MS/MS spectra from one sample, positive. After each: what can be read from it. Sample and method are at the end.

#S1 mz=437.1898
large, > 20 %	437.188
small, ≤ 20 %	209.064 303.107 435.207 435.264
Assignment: Tentative composition C25H29N2O3S+. A better scan would help confirm this. Retention 530 s.

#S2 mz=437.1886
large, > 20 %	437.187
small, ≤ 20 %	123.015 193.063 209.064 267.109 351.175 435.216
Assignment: Tentative composition C25H29N2O3S+. A better scan would help confirm this. Retention 527 s.

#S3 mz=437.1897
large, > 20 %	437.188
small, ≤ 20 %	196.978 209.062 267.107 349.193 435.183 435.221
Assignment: Tentative composition C25H29N2O3S+. A better scan would help confirm this. Retention 525 s.

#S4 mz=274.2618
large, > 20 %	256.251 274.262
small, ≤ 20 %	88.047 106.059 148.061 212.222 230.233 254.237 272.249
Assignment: Losses from the precursor: H2O to 256.251. Retention 525 s.

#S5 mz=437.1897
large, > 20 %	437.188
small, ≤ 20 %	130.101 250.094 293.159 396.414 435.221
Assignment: Tentative composition C25H29N2O3S+. A better scan would help confirm this. Retention 531 s.

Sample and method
Organism or sample type: Trachymyrmex septentrionalis and its fungal garden
Mass spectrometer: impact HD
Run details: material: fungus garden; extract: dichloromethane:methanol 2:1; latitude and longitude as deposited: 39.92 N, 74.52 W
Data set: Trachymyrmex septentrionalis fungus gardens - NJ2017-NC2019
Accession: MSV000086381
